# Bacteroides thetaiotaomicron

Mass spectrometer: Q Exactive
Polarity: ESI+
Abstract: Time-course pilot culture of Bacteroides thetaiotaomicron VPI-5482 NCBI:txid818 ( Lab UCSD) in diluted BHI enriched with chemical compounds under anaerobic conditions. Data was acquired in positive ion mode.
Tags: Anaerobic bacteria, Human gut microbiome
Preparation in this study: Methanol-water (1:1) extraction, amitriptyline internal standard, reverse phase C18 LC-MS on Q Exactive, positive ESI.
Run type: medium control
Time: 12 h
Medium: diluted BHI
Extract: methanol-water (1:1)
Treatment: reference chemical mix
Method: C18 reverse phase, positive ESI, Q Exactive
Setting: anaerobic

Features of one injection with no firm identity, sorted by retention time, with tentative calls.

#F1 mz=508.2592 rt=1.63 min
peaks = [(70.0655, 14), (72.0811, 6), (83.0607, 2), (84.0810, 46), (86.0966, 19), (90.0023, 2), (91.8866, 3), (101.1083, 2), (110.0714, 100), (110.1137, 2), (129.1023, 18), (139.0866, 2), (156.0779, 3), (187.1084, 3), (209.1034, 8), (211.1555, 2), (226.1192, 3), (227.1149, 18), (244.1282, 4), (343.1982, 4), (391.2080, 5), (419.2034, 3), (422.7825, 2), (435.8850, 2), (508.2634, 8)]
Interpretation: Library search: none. Formula: undetermined. Small ions: 129.1023 C6H13N2O+, 110.0714 C5H8N3+, 86.0966 C5H12N+, 84.0810 C5H10N+, 72.0811 C4H10N+, 70.0655 C4H8N+. Possible markers: 110.0714 (histidine immonium), 86.0966 (leucine or isoleucine immonium), 84.0810 (lysine or pipecolate immonium).

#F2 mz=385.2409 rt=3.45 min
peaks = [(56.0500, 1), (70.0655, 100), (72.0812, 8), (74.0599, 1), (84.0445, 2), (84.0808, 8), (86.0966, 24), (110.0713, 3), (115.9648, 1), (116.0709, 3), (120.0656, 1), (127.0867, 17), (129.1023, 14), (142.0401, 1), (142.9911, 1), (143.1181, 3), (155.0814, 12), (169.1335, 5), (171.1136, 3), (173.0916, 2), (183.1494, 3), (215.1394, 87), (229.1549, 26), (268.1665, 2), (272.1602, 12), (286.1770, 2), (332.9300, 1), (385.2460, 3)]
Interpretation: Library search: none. Formula: undetermined. Small ions: 155.0814 C7H11N2O2+, 129.1023 C6H13N2O+, 127.0867 C6H11N2O+, 86.0966 C5H12N+, 84.0808 C5H10N+, 72.0812 C4H10N+, 70.0655 C4H8N+. Possible markers: 86.0966 (leucine or isoleucine immonium), 70.0655 (proline immonium).

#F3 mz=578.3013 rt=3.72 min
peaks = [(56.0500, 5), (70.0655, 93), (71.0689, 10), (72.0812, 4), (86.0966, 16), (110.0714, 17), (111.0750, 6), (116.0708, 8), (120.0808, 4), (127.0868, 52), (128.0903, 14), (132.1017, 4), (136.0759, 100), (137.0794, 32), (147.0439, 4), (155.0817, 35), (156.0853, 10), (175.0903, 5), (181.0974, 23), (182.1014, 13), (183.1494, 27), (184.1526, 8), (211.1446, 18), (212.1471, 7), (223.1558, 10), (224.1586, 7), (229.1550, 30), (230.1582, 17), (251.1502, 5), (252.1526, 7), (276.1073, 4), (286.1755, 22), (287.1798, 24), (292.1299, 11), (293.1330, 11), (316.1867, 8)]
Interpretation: Best ion formula, uncertain: C27H41N6O8+. What was isolated is the M+1 isotope of that ion.

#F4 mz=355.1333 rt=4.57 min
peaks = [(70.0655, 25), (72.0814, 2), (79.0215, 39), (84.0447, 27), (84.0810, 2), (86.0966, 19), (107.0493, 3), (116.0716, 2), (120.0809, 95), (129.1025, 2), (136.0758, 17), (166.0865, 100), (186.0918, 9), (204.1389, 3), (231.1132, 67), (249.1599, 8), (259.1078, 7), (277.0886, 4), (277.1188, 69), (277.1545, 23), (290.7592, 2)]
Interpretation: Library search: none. Tentative formulas, best first: C16H23N2O5S+ (score 0.17, explains 97%). Small ions: 136.0758 C8H10NO+, 120.0809 C8H10N+, 86.0966 C5H12N+, 84.0447 C4H6NO+, 70.0655 C4H8N+. Possible markers: 136.0758 (tyrosine immonium), 120.0809 (phenylalanine immonium), 86.0966 (leucine or isoleucine immonium).

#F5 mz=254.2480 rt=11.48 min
peaks = [(55.0548, 23, "C4H7+ (loss of C12H25NO)"), (57.0704, 28, "C4H9+ (loss of C12H23NO)"), (67.0547, 9, "C5H7+ (loss of C11H25NO)"), (69.0703, 59, "C5H9+ (loss of C11H23NO)"), (71.0859, 12, "C5H11+ (loss of C11H21NO)"), (72.0811, 11, "C4H10N+ (loss of C12H22O)"), (81.0701, 29, "C6H9+ (loss of C10H23NO)"), (83.0857, 56, "C6H11+ (loss of C10H21NO)"), (85.1012, 7, "C6H13+ (loss of C10H19NO)"), (86.0601, 8, "C4H8NO+ (loss of C12H24)"), (93.0701, 11, "C7H9+ (loss of C9H23NO)"), (95.0855, 23, "C7H11+ (loss of C9H21NO)"), (97.0648, 12, "C6H9O+ (loss of C10H23N)"), (97.1012, 46, "C7H13+ (loss of C9H19NO)"), (100.0759, 14, "C5H10NO+ (loss of C11H22)"), (107.0857, 15, "C8H11+ (loss of C8H21NO)"), (109.1012, 16, "C8H13+ (loss of C8H19NO)"), (111.0803, 14, "C7H11O+ (loss of C9H21N)"), (111.1169, 18, "C8H15+ (loss of C8H17NO)"), (114.0915, 18, "C6H12NO+ (loss of C10H20)"), (121.1011, 19, "C9H13+ (loss of C7H19NO)"), (123.1167, 18, "C9H15+ (loss of C7H17NO)"), (125.0963, 11, "C8H13O+ (loss of C8H19N)"), (128.1069, 8, "C7H14NO+ (loss of C9H18)"), (135.1170, 26, "C10H15+ (loss of C6H17NO)"), (137.1328, 6, "C10H17+ (loss of C6H15NO)"), (139.1119, 10, "C9H15O+ (loss of C7H17N)"), (142.1232, 10, "C8H16NO+ (loss of C8H16)"), (149.1326, 24), (151.1480, 6, "C11H19+ (loss of C5H13NO)"), (163.1485, 12), (177.1630, 5, "C13H21+ (loss of C3H11NO)"), (213.1596, 12), (219.2108, 40, "C16H27+ (loss of H2O + NH3)"), (237.2216, 31, "C16H29O+ (loss of NH3)"), (254.2484, 100, "precursor")]
Interpretation: C16H32NO+; most likely C16H31NO as [M+H]+. No structure assigned. Likely class: Fatty Acyls.
